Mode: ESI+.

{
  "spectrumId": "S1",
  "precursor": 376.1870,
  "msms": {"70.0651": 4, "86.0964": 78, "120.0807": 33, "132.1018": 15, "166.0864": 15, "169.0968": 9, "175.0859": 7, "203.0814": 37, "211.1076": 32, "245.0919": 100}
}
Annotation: [M+H]+ of C19H25N3O5; a weak lead is CC(C)CC(NC(=O)CC1NC(=O)C(Cc2ccccc2)NC1=O)C(=O)O or something close to it. Likely class: Carboxylic acids and derivatives. RT 4.0 min. CE 30.
Peak assignments: 70.0651 C4H8N+; 86.0964 C5H12N+; 120.0807 C8H10N+; 132.1018 C6H14NO2+; 166.0864 C9H12NO2+; 169.0968 C8H13N2O2+; 175.0859 C10H11N2O+; 203.0814 C11H11N2O2+; 211.1076 C10H15N2O3+; 245.0919 C13H13N2O3+
Possible structures for C19H25N3O5 [M+H]+ (probability): CC(C)CC(NC(=O)CC1NC(=O)C(Cc2ccccc2)NC1=O)C(=O)O, p=24%; CCC(C)C(NC(=O)CC1NC(=O)C(Cc2ccccc2)NC1=O)C(=O)O, p=14%; none of these, p=62%

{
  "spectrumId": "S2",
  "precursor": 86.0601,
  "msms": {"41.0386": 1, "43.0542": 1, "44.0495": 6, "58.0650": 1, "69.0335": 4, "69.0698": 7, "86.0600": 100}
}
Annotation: C4H8NO+; most likely C4H7NO as [M+H]+. No structure assigned. The spectrum may be mixed. RT 4.1 min. CE 30.
Peak assignments: 41.0386 C3H5+ (loss of CH3NO); 43.0542 C3H7+ (loss of HNCO); 44.0495 C2H6N+ (loss of C2H2O); 58.0650 C3H8N+ (loss of CO); 69.0335 C4H5O+ (loss of NH3); 86.0600 precursor

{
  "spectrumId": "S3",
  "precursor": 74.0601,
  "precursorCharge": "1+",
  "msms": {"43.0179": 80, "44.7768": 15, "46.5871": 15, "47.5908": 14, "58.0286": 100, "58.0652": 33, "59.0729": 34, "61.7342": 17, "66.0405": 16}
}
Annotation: [M+H]+ of C3H7NO; a weak lead is N-Methylacetamide, CNC(C)=O or something close to it. Likely class: Carboxylic acids and derivatives. RT 4.1 min. CE 30.
Peak assignments: 43.0179 C2H3O+ (loss of CH5N); 58.0286 C2H4NO+ (loss of CH4)
Possible structures for C3H7NO [M+H]+ (probability): N-Methylacetamide, CNC(C)=O, p=46%; none of these, p=54%

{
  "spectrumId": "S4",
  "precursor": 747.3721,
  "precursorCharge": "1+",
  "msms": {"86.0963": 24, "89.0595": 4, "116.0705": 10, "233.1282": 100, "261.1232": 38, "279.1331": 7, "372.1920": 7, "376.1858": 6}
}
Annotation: C39H51N6O9+; most likely C39H50N6O9 as [M+H]+. No structure assigned. RT 4.1 min. CE 30.
Peak assignments: 86.0963 C5H12N+; 116.0705 C5H10NO2+; 233.1282 C13H17N2O2+; 261.1232 C14H17N2O3+; 279.1331 C14H19N2O4+; 372.1920 C20H26N3O4+; 376.1858 C19H26N3O5+

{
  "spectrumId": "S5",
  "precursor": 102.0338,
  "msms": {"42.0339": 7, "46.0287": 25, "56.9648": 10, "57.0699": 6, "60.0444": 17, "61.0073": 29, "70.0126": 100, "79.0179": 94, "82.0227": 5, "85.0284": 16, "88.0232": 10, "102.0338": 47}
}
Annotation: Unassigned. The spectrum may be mixed. RT 4.2 min. CE 30.

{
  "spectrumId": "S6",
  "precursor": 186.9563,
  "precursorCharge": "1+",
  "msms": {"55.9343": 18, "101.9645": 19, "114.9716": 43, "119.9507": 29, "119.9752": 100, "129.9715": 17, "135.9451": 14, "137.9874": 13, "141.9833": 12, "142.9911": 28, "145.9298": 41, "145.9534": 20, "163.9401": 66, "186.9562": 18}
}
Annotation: Reads as inorganic or metal-containing ion. The spectrum may be mixed. RT 4.1 min. CE 30.

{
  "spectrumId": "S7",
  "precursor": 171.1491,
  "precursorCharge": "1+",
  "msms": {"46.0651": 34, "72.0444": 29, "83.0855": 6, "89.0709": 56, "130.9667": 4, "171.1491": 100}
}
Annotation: [M+H]+ of C9H18N2O, probably 3-Cyclohexyl-1,1-dimethylurea, CN(C)C(=O)NC1CCCCC1. RT 4.2 min. CE 30.
Peak assignments: 46.0651 C2H8N+; 72.0444 C3H6NO+ (loss of C6H13N); 83.0855 C6H11+ (*C1CCCCC1); 89.0709 C3H9N2O+ (loss of C6H10); 171.1491 precursor
Possible structures for C9H18N2O [M+H]+ (probability): 3-Cyclohexyl-1,1-dimethylurea, CN(C)C(=O)NC1CCCCC1, p=90%; none of these, p=10%

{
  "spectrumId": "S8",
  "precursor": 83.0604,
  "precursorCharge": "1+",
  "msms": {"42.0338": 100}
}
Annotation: The ion is C4H7N2+. RT 4.2 min. CE 30.
Peak assignments: 42.0338 C2H4N+ (loss of C2H3N)

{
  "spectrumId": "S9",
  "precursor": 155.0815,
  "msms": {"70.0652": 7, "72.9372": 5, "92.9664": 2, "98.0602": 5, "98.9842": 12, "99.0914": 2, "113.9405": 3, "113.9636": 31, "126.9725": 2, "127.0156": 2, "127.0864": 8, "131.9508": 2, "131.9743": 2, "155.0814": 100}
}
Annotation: The ion is C7H11N2O2+. RT 4.2 min. CE 30.

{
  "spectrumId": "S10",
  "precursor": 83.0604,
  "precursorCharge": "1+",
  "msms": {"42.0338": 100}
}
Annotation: The ion is C4H7N2+. RT 4.1 min. CE 30.
Peak assignments: 42.0338 C2H4N+ (loss of C2H3N)

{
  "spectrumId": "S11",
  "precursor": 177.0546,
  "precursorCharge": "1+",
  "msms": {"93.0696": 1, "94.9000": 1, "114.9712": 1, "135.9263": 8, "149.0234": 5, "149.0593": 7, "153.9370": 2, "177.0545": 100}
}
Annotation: Best ion formula, uncertain: C10H9O3+. RT 4.1 min. CE 30.
Peak assignments: 93.0696 C7H9+ (loss of C3O3); 149.0234 C8H5O3+ (loss of C2H4); 149.0593 C9H9O2+ (loss of CO); 177.0545 precursor

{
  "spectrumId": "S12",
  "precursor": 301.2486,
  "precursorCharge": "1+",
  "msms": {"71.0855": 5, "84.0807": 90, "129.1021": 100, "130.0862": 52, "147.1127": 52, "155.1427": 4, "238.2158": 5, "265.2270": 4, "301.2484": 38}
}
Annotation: [M+H]+ of C16H32N2O3; best candidate, uncertain: Lys-C10:0, CCCCCCCCCC(=O)NC(CCCCN)C(=O)O. Likely class: Carboxylic acids and derivatives. RT 4.2 min. CE 30.
Peak assignments: 71.0855 C5H11+; 84.0807 C5H10N+; 129.1021 C6H13N2O+; 130.0862 C6H12NO2+; 147.1127 C6H15N2O2+; 155.1427 C10H19O+; 238.2158 C15H28NO+ (loss of CH5NO2); 265.2270 C16H29N2O+ (loss of 2 H2O); 301.2484 precursor
Possible structures for C16H32N2O3 [M+H]+ (probability): Lys-C10:0, CCCCCCCCCC(=O)NC(CCCCN)C(=O)O, p=65%; none of these, p=35%

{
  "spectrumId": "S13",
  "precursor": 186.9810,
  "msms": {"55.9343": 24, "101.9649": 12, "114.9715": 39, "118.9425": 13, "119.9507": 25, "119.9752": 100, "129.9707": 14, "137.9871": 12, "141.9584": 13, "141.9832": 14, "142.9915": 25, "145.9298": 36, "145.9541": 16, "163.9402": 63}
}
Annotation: Reads as inorganic or metal-containing ion. The spectrum may be mixed. RT 4.1 min. CE 30.

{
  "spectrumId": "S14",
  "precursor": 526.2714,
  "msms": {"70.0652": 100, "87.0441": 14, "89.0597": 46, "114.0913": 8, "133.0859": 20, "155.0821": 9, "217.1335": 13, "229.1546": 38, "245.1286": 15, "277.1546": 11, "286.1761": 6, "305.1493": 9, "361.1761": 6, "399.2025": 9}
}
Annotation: Fragments with one fitting formula: 133.0859 C6H13O3+, 114.0913 C6H12NO+, 89.0597 C4H9O2+, 87.0441 C4H7O2+, 70.0652 C4H8N+. Commonly read as 133.0859 (polyethylene glycol unit), 89.0597 (polyethylene glycol unit), 70.0652 (proline immonium), though other structures fit. The spectrum may be mixed. RT 4.0 min. CE 30.

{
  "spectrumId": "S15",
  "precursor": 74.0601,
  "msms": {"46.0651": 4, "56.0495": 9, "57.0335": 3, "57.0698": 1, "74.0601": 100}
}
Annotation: C3H8NO+; most likely C3H7NO as [M+H]+. No structure assigned. RT 4.0 min. CE 30.
Peak assignments: 46.0651 C2H8N+ (loss of CO); 56.0495 C3H6N+ (loss of H2O); 57.0335 C3H5O+ (loss of NH3); 74.0601 precursor
Possible structures for C3H7NO [M+H]+ (probability): Aminoacetone, CC(=O)CN, p=24%; Propanamide, CCC(N)=O, p=9%; 2-aminoprop-2-en-1-ol, C=C(N)CO, p=3%; none of these, p=64%

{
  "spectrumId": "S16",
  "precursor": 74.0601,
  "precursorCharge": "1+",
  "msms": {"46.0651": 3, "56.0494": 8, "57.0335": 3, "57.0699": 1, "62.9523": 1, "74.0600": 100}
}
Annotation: C3H8NO+; most likely C3H7NO as [M+H]+. No structure assigned. RT 4.1 min. CE 30.
Peak assignments: 46.0651 C2H8N+ (loss of CO); 56.0494 C3H6N+ (loss of H2O); 57.0335 C3H5O+ (loss of NH3); 74.0600 precursor
Possible structures for C3H7NO [M+H]+ (probability): Aminoacetone, CC(=O)CN, p=24%; Propanamide, CCC(N)=O, p=9%; 2-aminoprop-2-en-1-ol, C=C(N)CO, p=3%; none of these, p=64%

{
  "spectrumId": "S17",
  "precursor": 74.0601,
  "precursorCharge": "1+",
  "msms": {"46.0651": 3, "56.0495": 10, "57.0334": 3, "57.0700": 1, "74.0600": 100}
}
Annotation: C3H8NO+; most likely C3H7NO as [M+H]+. No structure assigned. RT 4.2 min. CE 30.
Peak assignments: 46.0651 C2H8N+ (loss of CO); 56.0495 C3H6N+ (loss of H2O); 57.0334 C3H5O+ (loss of NH3); 74.0600 precursor
Possible structures for C3H7NO [M+H]+ (probability): Aminoacetone, CC(=O)CN, p=24%; Propanamide, CCC(N)=O, p=9%; 2-aminoprop-2-en-1-ol, C=C(N)CO, p=3%; none of these, p=64%

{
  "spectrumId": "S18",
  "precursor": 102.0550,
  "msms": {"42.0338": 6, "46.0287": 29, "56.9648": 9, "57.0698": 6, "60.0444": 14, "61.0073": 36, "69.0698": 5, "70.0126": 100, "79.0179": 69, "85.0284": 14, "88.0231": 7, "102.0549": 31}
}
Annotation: C4H8NO2+; most likely C4H7NO2 as [M+H]+. No structure assigned. Much of the strong signal is not assigned to this ion. The spectrum may be mixed. RT 4.1 min. CE 30.

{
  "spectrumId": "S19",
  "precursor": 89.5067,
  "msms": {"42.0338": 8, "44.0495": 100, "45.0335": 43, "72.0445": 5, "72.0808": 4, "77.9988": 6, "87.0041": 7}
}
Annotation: Not annotated. The spectrum may be mixed. RT 4.0 min. CE 30.

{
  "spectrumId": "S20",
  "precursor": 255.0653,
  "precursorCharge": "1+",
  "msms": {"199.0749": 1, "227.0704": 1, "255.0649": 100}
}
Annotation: [M+H]+ of C15H10O4; a weak lead is Daidzein, O=c1c(-c2ccc(O)cc2)coc2cc(O)ccc12 or something close to it. RT 4.1 min. CE 30.
Peak assignments: 199.0749 C13H11O2+ (loss of C2O2); 227.0704 C14H11O3+ (loss of CO); 255.0649 precursor
Possible structures for C15H10O4 [M+H]+ (probability): Daidzein, O=c1c(-c2ccc(O)cc2)coc2cc(O)ccc12, p=46%; Hispidol, O=C1C(=Cc2ccc(O)cc2)Oc2cc(O)ccc21, p=5%; 8,4'-Dihydroxyisoflavone, O=c1c(-c2ccc(O)cc2)coc2c(O)cccc12, p=4%; none of these, p=45%

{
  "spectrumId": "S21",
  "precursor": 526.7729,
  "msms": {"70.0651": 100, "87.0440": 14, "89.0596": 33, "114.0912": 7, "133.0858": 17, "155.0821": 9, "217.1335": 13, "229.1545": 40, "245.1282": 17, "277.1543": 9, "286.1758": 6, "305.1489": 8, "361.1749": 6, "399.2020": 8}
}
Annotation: Fragments with one fitting formula: 133.0858 C6H13O3+, 114.0912 C6H12NO+, 89.0596 C4H9O2+, 87.0440 C4H7O2+, 70.0651 C4H8N+. Commonly read as 133.0858 (polyethylene glycol unit), 89.0596 (polyethylene glycol unit), 70.0651 (proline immonium), though other structures fit. The spectrum may be mixed. RT 4.0 min. CE 30.

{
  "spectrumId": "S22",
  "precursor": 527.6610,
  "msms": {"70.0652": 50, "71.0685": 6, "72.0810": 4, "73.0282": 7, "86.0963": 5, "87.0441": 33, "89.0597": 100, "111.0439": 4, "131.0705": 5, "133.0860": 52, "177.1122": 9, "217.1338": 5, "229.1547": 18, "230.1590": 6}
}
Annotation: Fragments with one fitting formula: 133.0860 C6H13O3+, 89.0597 C4H9O2+, 87.0441 C4H7O2+, 86.0963 C5H12N+, 73.0282 C3H5O2+, 70.0652 C4H8N+. Commonly read as 133.0860 (polyethylene glycol unit), 89.0597 (polyethylene glycol unit), 70.0652 (proline immonium), though other structures fit. The spectrum may be mixed. RT 4.0 min. CE 30.

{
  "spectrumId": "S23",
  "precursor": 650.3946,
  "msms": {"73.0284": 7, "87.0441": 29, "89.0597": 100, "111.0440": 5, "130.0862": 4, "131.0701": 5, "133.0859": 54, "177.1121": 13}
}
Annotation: C28H60NO15+; most likely C28H56O15 as [M+NH4]+. No structure assigned. The spectrum may be mixed. RT 4.0 min. CE 30.
Peak assignments: 73.0284 C3H5O2+; 87.0441 C4H7O2+; 89.0597 C4H9O2+; 111.0440 C6H7O2+; 131.0701 C6H11O3+; 133.0859 C6H13O3+; 177.1121 C8H17O4+
Possible structures (probability): COC(=O)CCOCCOCCOCCOCCOCCOCCOCCOCCOCCOCCOCCOCCO as [M+NH4]+, p=24%; CC(=O)OCCOCCOCCOCCOCCOCCOCCOCCOCCOCCOCCOCCOCCO as [M+NH4]+, p=9%; NOCCOCCOCCOCCOCCOCCOCCOCCOCCOCCOCCOCCOCCOCCO as [M+H]+, p=7%; O=CCOCCOCCOCCOCCOCCOCCOCCOCCOCCOCCOCCOCCOCCO as [M+NH4]+ (in silico), p=3%; none of these, p=57%

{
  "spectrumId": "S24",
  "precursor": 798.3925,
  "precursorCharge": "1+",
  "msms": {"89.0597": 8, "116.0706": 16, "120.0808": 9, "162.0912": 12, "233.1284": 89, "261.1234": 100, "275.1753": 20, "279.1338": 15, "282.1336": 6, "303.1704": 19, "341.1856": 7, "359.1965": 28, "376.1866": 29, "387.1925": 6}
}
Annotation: Best ion formula, uncertain: C40H56N5O12+. This scan alone may not settle the call. RT 4.0 min. CE 30.
Peak assignments: 89.0597 C4H9O2+; 116.0706 C5H10NO2+; 120.0808 C8H10N+; 162.0912 C10H12NO+; 233.1284 C13H17N2O2+; 261.1234 C14H17N2O3+; 275.1753 C16H23N2O2+; 279.1338 C14H19N2O4+; 282.1336 C14H20NO5+; 303.1704 C17H23N2O3+; 341.1856 C20H25N2O3+; 359.1965 C20H27N2O4+; 376.1866 C19H26N3O5+

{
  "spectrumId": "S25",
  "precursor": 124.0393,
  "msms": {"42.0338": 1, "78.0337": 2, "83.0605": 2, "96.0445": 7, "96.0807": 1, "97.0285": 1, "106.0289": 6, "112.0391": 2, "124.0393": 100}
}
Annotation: [M+H]+ of C6H5NO2; best candidate, uncertain: Picolinic acid, O=C(O)c1ccccn1. Likely class: Pyridines and derivatives. The spectrum may be mixed. RT 4.2 min. CE 30.
Peak assignments: 42.0338 C2H4N+ (loss of C4H2O2); 78.0337 C5H4N+ (loss of CH2O2); 96.0445 C5H6NO+ (loss of CO); 97.0285 C5H5O2+ (loss of HCN); 106.0289 C6H4NO+ (loss of H2O); 124.0393 precursor
Possible structures for C6H5NO2 [M+H]+ (probability): Picolinic acid, O=C(O)c1ccccn1, p=64%; none of these, p=36%

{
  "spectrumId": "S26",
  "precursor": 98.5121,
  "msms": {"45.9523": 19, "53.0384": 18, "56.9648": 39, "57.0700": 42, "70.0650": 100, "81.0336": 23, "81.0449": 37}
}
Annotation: Unassigned. The spectrum may be mixed. RT 4.2 min. CE 30.

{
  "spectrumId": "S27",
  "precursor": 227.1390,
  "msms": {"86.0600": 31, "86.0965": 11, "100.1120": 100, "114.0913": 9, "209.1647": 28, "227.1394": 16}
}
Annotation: Best ion formula, uncertain: C11H19N2O3+. The call may need more than this one scan. The spectrum may be mixed. RT 4.1 min. CE 30.
Peak assignments: 86.0600 C4H8NO+; 86.0965 C5H12N+; 100.1120 C6H14N+; 114.0913 C6H12NO+; 227.1394 precursor

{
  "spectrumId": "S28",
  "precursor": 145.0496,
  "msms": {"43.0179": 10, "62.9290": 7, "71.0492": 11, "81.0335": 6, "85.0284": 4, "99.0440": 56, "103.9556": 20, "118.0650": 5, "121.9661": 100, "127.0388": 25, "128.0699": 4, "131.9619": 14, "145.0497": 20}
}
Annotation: The ion is C6H9O4+. The spectrum may be mixed. RT 4.1 min. CE 30.

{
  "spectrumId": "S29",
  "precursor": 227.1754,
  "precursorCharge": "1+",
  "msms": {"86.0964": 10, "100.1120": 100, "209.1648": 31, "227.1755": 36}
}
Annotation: [M+H]+ of C12H22N2O2; best candidate, uncertain: 1,8-diazacyclotetradecane-2,7-dione, O=C1CCCCC(=O)NCCCCCCN1. RT 4.1 min. CE 30.
Peak assignments: 86.0964 C5H12N+; 100.1120 C6H14N+; 209.1648 C12H21N2O+ (loss of H2O); 227.1755 precursor
Possible structures for C12H22N2O2 [M+H]+ (probability): 1,8-diazacyclotetradecane-2,7-dione, O=C1CCCCC(=O)NCCCCCCN1, p=52%; none of these, p=48%

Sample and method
Species: Lacticaseibacillus casei
Mass spectrometer: Thermo Orbitrap Exploris 120
Material: bacterial cells
Time: 2 hours
Treatment: hydrogen peroxide oxidative stress
Method: positive ion mode, reversed phase
Genotype: evolved strain
Dose: 1.5 mM
Medium: MRS
Dataset: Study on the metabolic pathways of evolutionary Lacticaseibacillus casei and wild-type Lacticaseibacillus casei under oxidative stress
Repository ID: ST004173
